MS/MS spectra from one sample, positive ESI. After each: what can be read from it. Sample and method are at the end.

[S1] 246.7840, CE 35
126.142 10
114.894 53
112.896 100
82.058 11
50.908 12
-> Reads as inorganic or metal-containing ion. This scan alone may not settle the call. Estimated probability 0.78. tR 0.1 min.

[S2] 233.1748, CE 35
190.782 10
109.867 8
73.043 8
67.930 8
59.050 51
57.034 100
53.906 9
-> Tentative composition C12H25O4+. Estimated probability 0.79. tR 0.1 min.
Ranked candidates: 0.12 Tetrapropylene glycol, CC(O)COC(C)COC(C)COC(C)CO as [M+H-H2O]+; 0.04 3-[3-(3-prop-2-enoxypropoxy)propoxy]propan-1-ol, C=CCOCCCOCCCOCCCO as [M+H]+; 0.84 something else
Fragment ions: 59.050 C3H7O+; 57.034 C3H5O+

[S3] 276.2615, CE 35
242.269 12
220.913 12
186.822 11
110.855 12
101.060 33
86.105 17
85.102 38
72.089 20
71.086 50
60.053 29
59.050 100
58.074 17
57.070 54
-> Likely formula C16H34O3 ([M+H]+, ion C16H35O3+). What was isolated is the M+1 isotope of that ion. Estimated probability 0.92. tR 0.1 min.

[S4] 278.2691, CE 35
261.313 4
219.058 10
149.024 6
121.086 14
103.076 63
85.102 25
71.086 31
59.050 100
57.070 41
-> Tentatively 1-[2-(2-methoxyethoxy)ethoxy]decane, CCCCCCCCCCOCCOCCOC or a related isomer (C15H32O3, [M+NH4]+). Class: Organooxygen compounds. Estimated probability 0.52. tR 0.1 min.
Ranked candidates for C15H32O3 [M+NH4]+: 0.52 1-[2-(2-methoxyethoxy)ethoxy]decane, CCCCCCCCCCOCCOCCOC; 0.04 2-(1-decoxypropan-2-yloxy)ethanol, CCCCCCCCCCOCC(C)OCCO; 0.44 something else
Fragment ions: 121.086 C5H13O3+; 103.076 C5H11O2+; 85.102 C6H13+; 71.086 C5H11+; 59.050 C3H7O+; 57.070 C4H9+

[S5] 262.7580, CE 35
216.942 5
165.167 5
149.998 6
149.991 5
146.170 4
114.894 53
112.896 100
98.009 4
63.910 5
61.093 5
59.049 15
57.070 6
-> Formula: undetermined. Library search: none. The spectrum may be mixed. tR 0.1 min.

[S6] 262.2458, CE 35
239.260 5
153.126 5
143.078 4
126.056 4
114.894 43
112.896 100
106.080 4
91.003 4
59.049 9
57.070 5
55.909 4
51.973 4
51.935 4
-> Composition C15H33O3+; not identified further. What was isolated is the M+1 isotope of that ion. The spectrum may be mixed. tR 0.1 min.

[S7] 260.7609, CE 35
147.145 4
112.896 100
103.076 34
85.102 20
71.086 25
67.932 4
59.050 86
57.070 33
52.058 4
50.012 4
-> Formula: undetermined. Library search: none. The spectrum may be mixed. tR 0.1 min.

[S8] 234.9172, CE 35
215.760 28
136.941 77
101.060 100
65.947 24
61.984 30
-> Reads as inorganic or metal-containing ion. Estimated probability 0.65. The spectrum may be mixed. tR 0.1 min.

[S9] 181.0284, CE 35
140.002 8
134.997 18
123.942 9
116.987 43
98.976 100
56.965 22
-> Reads as inorganic or metal-containing ion. Estimated probability 0.80. tR 0.2 min.

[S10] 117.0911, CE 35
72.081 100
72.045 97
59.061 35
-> Tentative composition C6H13O2+. Some main peaks are unassigned, so the spectrum may be mixed. tR 0.2 min.

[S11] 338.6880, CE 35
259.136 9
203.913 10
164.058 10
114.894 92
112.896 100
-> Reads as inorganic or metal-containing ion. Estimated probability 0.65. tR 0.2 min.

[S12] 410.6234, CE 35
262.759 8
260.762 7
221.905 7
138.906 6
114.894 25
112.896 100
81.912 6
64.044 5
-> Reads as inorganic or metal-containing ion. This scan alone may not settle the call. Estimated probability 0.78. tR 0.2 min.

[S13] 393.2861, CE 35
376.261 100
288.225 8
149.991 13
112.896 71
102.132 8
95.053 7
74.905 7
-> Tentatively CC(C)(C)C(=O)Nc1cc(NC(=O)C(C)(C)C)cc(NC(=O)C(C)(C)C)c1 (C21H33N3O3, [M+NH4]+). Class: Benzene and substituted derivatives. This scan alone may not settle the call. Estimated probability 0.56. tR 0.2 min.
Ranked candidates for C21H33N3O3 [M+NH4]+: 0.56 CC(C)(C)C(=O)Nc1cc(NC(=O)C(C)(C)C)cc(NC(=O)C(C)(C)C)c1; 0.44 something else
Fragment ions: 376.261 C21H34N3O3+ (loss of NH3)

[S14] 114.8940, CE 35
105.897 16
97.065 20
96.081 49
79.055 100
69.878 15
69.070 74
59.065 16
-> Formula: undetermined. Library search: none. tR 0.2 min.

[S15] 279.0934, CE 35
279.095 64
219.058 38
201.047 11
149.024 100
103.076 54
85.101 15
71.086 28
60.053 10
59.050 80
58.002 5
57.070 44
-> Tentative composition C18H16OP+. The spectrum may be mixed. tR 0.2 min.

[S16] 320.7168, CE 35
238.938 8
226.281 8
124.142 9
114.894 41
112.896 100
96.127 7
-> Reads as inorganic or metal-containing ion. Estimated probability 0.65. tR 0.2 min.

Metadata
Species: Vibrio cholerae
Mass spectrometer: Thermo Fusion Orbitrap
Strain: N16961 background
Material: bacterial cells
Method: hilic pos
Sample: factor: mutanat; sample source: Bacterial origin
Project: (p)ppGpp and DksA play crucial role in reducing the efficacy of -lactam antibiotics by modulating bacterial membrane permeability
